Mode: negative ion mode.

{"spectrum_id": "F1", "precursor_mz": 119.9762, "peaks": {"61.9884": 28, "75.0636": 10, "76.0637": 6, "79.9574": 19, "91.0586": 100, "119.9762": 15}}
Tentative composition C2H2NO3S-. The spectrum may be mixed. Observed at 76 s. Energy setting: 77.

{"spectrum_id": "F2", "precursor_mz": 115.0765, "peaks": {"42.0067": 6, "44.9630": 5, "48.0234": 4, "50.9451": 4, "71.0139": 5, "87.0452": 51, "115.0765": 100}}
C6H11O2-; most likely C6H12O2 as [M-H]-. No structure assigned. The spectrum may be mixed. Observed at 78 s. Energy setting: 77.
Ranked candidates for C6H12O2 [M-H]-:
- hexanoate, CCCCCC(=O)O 16%
- 4-Methylvaleric acid, CC(C)CCC(=O)O 9%
- 2-ethylbutyric acid, CCC(CC)C(=O)O 8%
- other 67%
Peak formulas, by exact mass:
- m/z 71.0139 C3H3O2- loss of C3H8
- m/z 87.0452 C4H7O2- loss of C2H4
- m/z 115.0765 C6H11O2- (precursor)

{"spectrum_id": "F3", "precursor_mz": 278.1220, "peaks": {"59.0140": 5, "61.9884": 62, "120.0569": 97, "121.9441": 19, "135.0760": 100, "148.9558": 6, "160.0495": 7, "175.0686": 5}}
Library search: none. No formula scored well. Small ions: 120.0569 C6H6N3-, 59.0140 C2H3O2-. Observed at 80 s. Energy setting: 77.

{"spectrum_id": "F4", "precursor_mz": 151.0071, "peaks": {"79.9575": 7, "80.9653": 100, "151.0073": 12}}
[M-H]- of C4H8O4S, probably 3-oxobutane-1-sulfonic acid, CC(=O)CCS(=O)(=O)O. Class: Organic sulfonic acids and derivatives. Observed at 90 s. Energy setting: 77.
Ranked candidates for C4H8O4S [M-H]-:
- 3-oxobutane-1-sulfonic acid, CC(=O)CCS(=O)(=O)O 76%
- other 24%
Peak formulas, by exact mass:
- m/z 80.9653 HO3S- loss of C4H6O
- m/z 151.0073 C4H7O4S- (precursor)

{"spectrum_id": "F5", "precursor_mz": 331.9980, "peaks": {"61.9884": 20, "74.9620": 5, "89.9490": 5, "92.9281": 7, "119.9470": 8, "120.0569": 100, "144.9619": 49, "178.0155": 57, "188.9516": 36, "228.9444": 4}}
Reads as metal adduct ion. Observed at 91 s. Energy setting: 77.

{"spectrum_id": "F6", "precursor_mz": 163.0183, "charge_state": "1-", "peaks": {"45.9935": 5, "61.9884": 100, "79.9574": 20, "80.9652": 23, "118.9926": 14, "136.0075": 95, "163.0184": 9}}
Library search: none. No formula scored well. Losses from the precursor: HCN to 136.0075. The spectrum may be mixed. Observed at 108 s. Energy setting: 77.

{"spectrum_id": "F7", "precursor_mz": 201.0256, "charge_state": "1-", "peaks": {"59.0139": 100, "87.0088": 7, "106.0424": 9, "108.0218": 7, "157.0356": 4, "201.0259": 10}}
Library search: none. No formula scored well. Observed at 118 s. Energy setting: 77.

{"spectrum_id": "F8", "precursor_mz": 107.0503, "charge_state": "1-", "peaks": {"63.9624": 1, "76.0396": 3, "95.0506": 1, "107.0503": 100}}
Tentative composition C7H7O-. A better scan would help confirm this. Observed at 129 s. Energy setting: 77.

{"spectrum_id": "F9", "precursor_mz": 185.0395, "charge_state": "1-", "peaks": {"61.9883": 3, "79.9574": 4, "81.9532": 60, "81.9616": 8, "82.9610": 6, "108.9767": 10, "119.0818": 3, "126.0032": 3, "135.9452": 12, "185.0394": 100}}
Reads as inorganic or metal-containing ion. Observed at 147 s. Energy setting: 77.

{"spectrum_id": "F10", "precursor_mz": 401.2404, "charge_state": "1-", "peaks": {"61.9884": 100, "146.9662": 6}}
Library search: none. Tentative formulas, best first: C18H33N4O6- (73% of fragment height). Observed at 154 s. Energy setting: 77.

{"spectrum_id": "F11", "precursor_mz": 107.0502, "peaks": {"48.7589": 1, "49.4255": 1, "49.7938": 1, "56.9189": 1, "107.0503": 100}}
Tentative composition C7H7O-. A better scan would help confirm this. Observed at 155 s. Energy setting: 77.

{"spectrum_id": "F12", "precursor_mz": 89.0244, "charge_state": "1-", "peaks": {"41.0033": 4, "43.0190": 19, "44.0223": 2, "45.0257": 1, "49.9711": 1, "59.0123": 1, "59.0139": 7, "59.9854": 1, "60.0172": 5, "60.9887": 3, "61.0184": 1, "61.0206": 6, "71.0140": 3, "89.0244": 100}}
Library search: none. No formula scored well. Losses from the precursor: CH2O to 59.0139, CH2O2 to 43.0190. Small ions: 71.0140 C3H3O2-, 59.0139 C2H3O2-, 43.0190 C2H3O-, 41.0033 C2HO-. The spectrum may be mixed. Observed at 161 s. Energy setting: 77.

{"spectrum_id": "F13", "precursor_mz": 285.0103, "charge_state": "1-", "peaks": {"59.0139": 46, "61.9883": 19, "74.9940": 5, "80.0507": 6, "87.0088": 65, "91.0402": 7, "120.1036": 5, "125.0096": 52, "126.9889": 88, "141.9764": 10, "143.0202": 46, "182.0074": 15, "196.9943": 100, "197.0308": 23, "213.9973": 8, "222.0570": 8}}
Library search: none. No formula scored well. Small ions: 80.0507 C5H6N-, 59.0139 C2H3O2-. Observed at 161 s. Energy setting: 77.

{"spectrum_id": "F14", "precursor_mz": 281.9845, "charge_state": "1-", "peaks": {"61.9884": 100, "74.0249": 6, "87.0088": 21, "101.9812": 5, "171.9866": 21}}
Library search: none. Tentative formulas, best first: C8H9ClNO6S- (57% of fragment height). Small ions: 74.0249 C2H4NO2-. Observed at 161 s. Energy setting: 77.

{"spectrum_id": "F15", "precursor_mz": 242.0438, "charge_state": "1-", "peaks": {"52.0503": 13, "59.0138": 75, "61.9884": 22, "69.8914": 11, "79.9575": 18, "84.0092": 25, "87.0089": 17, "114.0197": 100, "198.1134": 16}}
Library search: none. Tentative formulas, best first: C6H13NO7P- (68% of fragment height); C7H13ClNO6- (68% of fragment height). Small ions: 114.0197 C4H4NO3-, 87.0089 C3H3O3-, 84.0092 C3H2NO2-, 59.0138 C2H3O2-. Observed at 170 s. Energy setting: 77.

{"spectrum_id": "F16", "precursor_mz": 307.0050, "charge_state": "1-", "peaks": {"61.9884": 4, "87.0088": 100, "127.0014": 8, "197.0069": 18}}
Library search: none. Tentative formulas, best first: C8H7N2O11- (49% of fragment height). Small ions: 87.0088 C3H3O3-. Observed at 170 s. Energy setting: 77.

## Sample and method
Organism or sample type: Mus musculus
Acquired on: Thermo orbitrap exploris 240
Sample: material: differentiated brown adipocytes; genotype: MBC knockout; treatment: 13C-labelled BCAA (Leu, Ile, Val) tracer; time: 24 h; Cell; chromatography: HILIC; ACQUITY UPLC BEH Amide (100 × 2.1mm, 1.7um)
Study: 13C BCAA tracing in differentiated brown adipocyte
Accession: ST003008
